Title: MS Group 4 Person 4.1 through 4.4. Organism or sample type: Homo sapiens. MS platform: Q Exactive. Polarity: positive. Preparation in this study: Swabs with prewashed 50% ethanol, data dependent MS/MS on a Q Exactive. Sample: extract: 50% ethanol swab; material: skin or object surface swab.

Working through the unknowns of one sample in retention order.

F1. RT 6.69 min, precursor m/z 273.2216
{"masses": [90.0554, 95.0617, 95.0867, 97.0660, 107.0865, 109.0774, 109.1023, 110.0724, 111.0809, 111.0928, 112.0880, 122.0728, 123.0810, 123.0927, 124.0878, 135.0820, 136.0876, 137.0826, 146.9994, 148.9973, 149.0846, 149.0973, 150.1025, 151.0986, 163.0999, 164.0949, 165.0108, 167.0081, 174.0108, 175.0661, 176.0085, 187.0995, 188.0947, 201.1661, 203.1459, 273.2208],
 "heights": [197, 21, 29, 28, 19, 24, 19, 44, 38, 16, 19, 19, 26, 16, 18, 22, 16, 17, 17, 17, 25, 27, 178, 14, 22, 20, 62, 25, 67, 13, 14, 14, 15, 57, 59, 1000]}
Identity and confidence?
Ion formula probably C19H29O+. This scan alone may not settle the call.

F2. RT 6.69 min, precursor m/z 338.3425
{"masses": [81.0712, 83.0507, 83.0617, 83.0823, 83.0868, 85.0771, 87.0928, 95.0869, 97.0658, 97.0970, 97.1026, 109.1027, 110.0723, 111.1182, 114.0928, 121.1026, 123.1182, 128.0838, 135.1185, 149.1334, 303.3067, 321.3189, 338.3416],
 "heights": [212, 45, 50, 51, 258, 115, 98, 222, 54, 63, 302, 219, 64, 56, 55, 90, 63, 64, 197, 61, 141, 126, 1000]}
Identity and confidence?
The ion is C22H44NO+.

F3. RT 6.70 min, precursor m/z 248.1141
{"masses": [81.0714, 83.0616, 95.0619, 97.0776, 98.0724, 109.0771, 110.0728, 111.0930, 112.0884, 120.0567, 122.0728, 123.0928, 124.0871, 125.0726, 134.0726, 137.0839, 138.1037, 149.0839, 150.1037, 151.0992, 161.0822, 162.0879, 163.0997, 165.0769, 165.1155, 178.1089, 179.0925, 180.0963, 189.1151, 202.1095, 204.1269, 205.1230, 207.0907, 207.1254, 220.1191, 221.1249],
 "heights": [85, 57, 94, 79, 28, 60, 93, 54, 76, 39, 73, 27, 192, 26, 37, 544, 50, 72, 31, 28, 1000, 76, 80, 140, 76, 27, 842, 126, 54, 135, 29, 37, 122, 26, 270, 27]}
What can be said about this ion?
Losses from the precursor: CO to 220.1191, CH2O2 to 202.1095. Tentative formulas, best first: C11H14N5O2+ (69% of fragment height). Top candidate: [M+H]+ of C11H13N5O2. If C11H14N5O2+: assigned ions: 220.1191 C10H14N5O+, 202.1095 C10H12N5+, 189.1151 C10H13N4+, 179.0925 C8H11N4O+, 165.0769 C7H9N4O+, 161.0822 C8H9N4+, 138.1037 C7H12N3+, 124.0871 C6H10N3+, 111.0930 C6H11N2+, 109.0771 C6H9N2+, 83.0616 C4H7N2+. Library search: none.

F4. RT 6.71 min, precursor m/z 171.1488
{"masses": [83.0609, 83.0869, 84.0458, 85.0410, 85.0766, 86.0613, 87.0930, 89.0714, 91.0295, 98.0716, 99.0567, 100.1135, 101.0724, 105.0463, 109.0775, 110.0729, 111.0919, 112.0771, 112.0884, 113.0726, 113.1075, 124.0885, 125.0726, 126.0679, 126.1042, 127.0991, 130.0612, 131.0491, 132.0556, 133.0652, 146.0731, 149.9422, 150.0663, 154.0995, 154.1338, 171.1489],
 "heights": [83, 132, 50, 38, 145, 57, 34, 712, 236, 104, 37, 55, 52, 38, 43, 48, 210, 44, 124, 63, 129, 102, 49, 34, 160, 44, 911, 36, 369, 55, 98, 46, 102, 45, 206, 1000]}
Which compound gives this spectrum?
Ion formula probably C9H19N2O+. This spectrum alone may not be enough to confirm it.

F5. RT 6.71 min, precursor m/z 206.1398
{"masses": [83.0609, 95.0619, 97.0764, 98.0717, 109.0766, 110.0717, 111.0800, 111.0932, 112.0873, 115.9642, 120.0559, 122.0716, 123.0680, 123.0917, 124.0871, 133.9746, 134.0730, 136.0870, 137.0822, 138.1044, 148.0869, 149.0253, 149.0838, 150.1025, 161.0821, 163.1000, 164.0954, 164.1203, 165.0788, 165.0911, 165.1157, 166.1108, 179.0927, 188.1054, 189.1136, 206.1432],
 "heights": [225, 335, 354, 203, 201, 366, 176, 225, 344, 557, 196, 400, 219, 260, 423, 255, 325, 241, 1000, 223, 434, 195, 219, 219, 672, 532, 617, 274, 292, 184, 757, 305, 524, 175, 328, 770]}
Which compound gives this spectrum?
Losses from the precursor: NH3 to 189.1136, C2H7N to 161.0821. Fragments with one fitting formula: 150.1025 C8H12N3+, 148.0869 C8H10N3+, 136.0870 C7H10N3+, 124.0871 C6H10N3+, 123.0917 C7H11N2+, 122.0716 C6H8N3+, 120.0559 C6H6N3+, 112.0873 C5H10N3+, 110.0717 C5H8N3+, 109.0766 C6H9N2+, 98.0717 C4H8N3+, 97.0764 C5H9N2+, 83.0609 C4H7N2+. Often a marker: 110.0717 (histidine immonium); isomers are possible. No confident formula. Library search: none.

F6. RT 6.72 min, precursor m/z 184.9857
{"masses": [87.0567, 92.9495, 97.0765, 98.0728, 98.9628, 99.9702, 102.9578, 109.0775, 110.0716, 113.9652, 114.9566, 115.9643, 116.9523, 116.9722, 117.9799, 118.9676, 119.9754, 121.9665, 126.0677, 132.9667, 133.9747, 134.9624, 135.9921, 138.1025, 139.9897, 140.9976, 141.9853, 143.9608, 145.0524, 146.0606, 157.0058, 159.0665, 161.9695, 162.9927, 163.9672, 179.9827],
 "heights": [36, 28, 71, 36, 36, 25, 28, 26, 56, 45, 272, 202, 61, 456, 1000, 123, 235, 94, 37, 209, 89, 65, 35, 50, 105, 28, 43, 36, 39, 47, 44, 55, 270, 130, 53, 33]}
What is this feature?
Reads as inorganic or metal-containing ion. Confidence 0.80.

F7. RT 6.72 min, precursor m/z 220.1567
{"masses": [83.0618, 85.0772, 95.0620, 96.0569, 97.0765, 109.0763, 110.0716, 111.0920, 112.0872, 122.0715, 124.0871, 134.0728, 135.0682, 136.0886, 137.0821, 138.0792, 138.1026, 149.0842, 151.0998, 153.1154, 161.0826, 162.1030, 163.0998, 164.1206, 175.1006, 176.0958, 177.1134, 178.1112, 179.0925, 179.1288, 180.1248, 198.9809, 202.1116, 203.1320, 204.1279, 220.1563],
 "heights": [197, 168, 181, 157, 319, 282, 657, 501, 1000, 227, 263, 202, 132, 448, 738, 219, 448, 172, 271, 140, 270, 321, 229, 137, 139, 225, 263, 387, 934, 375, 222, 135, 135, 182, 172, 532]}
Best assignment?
Ion formula probably C11H18N5+. Confidence 0.52.
Annotated peaks: m/z 85.0772 C4H9N2+; m/z 96.0569 C4H6N3+; m/z 97.0765 C5H9N2+; m/z 109.0763 C6H9N2+; m/z 110.0716 C5H8N3+; m/z 111.0920 C6H11N2+; m/z 112.0872 C5H10N3+; m/z 122.0715 C6H8N3+; m/z 124.0871 C6H10N3+; m/z 137.0821 C6H9N4+; m/z 138.1026 C7H12N3+; m/z 161.0826 C8H9N4+; m/z 162.1030 C9H12N3+; m/z 179.1288 C9H15N4+; m/z 180.1248 C8H14N5+; m/z 220.1563 C11H18N5+ precursor

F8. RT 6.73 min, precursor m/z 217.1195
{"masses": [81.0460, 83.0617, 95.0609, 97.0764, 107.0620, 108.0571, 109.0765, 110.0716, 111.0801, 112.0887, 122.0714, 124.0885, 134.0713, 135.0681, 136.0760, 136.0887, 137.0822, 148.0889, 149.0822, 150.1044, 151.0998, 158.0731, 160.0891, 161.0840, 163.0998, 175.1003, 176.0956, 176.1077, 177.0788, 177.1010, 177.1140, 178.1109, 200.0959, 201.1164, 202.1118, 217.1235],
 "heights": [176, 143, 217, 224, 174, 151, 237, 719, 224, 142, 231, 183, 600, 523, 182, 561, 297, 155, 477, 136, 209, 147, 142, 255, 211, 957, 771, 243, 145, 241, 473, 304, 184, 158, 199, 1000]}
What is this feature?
Fragments with one fitting formula: 134.0713 C7H8N3+, 122.0714 C6H8N3+, 110.0716 C5H8N3+, 109.0765 C6H9N2+, 97.0764 C5H9N2+, 95.0609 C5H7N2+. Often a marker: 110.0716 (histidine immonium); isomers are possible. No confident formula. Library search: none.

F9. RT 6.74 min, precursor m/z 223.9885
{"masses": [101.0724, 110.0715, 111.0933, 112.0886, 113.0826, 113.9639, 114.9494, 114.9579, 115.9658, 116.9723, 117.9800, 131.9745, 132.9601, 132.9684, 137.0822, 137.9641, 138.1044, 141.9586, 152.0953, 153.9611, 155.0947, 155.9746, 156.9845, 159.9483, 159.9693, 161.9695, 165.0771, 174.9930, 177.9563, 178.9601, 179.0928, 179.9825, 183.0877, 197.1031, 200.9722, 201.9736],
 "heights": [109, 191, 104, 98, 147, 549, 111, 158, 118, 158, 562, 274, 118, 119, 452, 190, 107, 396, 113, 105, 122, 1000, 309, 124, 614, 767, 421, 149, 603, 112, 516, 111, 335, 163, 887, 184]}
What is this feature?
Reads as inorganic or metal-containing ion. Confidence 0.80.

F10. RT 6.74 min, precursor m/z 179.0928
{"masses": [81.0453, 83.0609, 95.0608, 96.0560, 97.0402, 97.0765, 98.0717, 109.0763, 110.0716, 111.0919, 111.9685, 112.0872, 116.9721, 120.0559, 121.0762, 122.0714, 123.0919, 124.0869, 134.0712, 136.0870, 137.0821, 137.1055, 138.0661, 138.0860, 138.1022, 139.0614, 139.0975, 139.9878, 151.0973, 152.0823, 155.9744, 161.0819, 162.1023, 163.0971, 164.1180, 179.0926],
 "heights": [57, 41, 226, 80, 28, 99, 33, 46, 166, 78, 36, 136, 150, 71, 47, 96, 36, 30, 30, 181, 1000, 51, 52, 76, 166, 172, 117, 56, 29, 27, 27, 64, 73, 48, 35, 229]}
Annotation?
Likely formula C8H10N4O ([M+H]+, ion C8H11N4O+). Confidence 0.83.
Annotated peaks: m/z 81.0453 C4H5N2+; m/z 83.0609 C4H7N2+; m/z 95.0608 C5H7N2+; m/z 96.0560 C4H6N3+; m/z 97.0765 C5H9N2+; m/z 109.0763 C6H9N2+; m/z 110.0716 C5H8N3+; m/z 111.0919 C6H11N2+; m/z 112.0872 C5H10N3+; m/z 120.0559 C6H6N3+; m/z 121.0762 C7H9N2+; m/z 122.0714 C6H8N3+; m/z 136.0870 C7H10N3+; m/z 137.0821 C6H9N4+; m/z 138.0661 C6H8N3O+; m/z 139.0614 C5H7N4O+; m/z 161.0819 C8H9N4+; m/z 179.0926 C8H11N4O+ precursor

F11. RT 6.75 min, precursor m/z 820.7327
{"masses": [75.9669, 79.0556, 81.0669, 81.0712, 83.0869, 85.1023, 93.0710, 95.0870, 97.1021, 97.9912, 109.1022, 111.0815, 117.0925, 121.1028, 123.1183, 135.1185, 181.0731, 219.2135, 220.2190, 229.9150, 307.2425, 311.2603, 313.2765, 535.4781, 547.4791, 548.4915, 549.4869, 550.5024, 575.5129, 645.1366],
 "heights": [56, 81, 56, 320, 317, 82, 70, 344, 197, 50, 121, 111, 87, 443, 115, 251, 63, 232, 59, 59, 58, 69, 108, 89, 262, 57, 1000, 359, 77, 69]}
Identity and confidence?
Fragments with one fitting formula: 111.0815 C7H11O+, 109.1022 C8H13+, 97.1021 C7H13+. No confident formula. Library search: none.

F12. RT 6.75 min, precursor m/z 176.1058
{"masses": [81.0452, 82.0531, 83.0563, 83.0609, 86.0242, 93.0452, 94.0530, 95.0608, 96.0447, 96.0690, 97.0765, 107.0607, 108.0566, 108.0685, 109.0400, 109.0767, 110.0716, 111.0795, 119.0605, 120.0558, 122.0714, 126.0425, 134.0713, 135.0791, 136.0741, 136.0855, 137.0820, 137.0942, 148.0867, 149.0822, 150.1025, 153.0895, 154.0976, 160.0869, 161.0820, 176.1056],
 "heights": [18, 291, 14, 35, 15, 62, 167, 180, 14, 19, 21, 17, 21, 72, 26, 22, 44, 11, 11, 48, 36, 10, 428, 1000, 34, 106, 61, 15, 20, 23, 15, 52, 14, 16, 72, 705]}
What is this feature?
Fragments with one fitting formula: 134.0713 C7H8N3+. No confident formula. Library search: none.

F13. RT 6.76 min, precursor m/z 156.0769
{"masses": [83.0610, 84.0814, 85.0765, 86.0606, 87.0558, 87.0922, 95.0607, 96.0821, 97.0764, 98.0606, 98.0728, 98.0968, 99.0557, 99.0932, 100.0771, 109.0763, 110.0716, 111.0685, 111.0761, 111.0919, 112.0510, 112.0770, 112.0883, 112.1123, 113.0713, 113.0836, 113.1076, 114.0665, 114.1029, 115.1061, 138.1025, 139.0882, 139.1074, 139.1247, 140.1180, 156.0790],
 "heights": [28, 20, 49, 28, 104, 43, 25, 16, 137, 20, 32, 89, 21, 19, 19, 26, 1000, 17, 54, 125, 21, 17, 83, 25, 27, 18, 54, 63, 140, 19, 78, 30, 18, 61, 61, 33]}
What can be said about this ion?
Tentatively histidine, NC(Cc1c[nH]cn1)C(=O)O (C6H9N3O2, [M+H]+). Confidence 0.54.
Candidates for C6H9N3O2 [M+H]+, with the chance of each: 0.54 histidine, NC(Cc1c[nH]cn1)C(=O)O; 0.46 not listed
Annotated peaks: m/z 85.0765 C4H9N2+; m/z 87.0558 C3H7N2O+; m/z 97.0764 C5H9N2+; m/z 110.0716 C5H8N3+; m/z 114.0665 C4H8N3O+; m/z 156.0790 C6H10N3O2+ precursor

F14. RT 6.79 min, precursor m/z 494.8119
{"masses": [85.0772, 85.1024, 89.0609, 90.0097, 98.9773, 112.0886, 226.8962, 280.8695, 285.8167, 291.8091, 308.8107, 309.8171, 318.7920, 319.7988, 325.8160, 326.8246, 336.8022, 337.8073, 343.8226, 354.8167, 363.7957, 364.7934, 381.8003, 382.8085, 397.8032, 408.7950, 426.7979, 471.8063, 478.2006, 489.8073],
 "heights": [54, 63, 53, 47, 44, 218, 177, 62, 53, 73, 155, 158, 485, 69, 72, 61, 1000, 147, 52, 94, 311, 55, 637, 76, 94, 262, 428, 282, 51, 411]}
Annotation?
Reads as inorganic or metal-containing ion. Confidence 0.80.

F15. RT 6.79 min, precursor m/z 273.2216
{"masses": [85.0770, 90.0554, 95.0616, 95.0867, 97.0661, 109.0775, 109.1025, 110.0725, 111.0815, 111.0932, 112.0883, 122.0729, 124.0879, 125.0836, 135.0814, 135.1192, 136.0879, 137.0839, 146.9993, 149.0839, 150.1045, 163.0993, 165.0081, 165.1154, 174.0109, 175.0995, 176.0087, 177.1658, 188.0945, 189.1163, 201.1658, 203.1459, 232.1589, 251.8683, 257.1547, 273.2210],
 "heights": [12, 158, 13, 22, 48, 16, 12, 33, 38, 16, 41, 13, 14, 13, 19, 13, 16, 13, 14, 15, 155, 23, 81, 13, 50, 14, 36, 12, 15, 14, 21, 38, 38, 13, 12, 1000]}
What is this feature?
Fragments with one fitting formula: 135.0814 C9H11O+, 111.0815 C7H11O+. No confident formula. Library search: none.

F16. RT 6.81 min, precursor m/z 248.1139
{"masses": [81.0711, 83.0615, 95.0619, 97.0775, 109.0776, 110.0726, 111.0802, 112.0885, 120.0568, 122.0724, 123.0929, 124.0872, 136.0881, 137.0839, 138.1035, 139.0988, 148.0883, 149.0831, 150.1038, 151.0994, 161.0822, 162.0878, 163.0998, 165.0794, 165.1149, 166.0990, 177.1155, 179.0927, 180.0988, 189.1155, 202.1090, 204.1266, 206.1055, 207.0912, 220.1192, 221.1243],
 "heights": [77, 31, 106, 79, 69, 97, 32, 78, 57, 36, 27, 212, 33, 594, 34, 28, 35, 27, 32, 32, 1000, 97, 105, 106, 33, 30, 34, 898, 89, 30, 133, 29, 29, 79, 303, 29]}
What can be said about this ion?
Losses from the precursor: CO to 220.1192, CH2O2 to 202.1090. Tentative formulas, best first: C11H14N5O2+ (74% of fragment height). Top candidate: [M+H]+ of C11H13N5O2. If C11H14N5O2+: fragments: 220.1192 C10H14N5O+, 202.1090 C10H12N5+, 179.0927 C8H11N4O+, 161.0822 C8H9N4+, 124.0872 C6H10N3+, 120.0568 C6H6N3+, 81.0711 C6H9+. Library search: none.
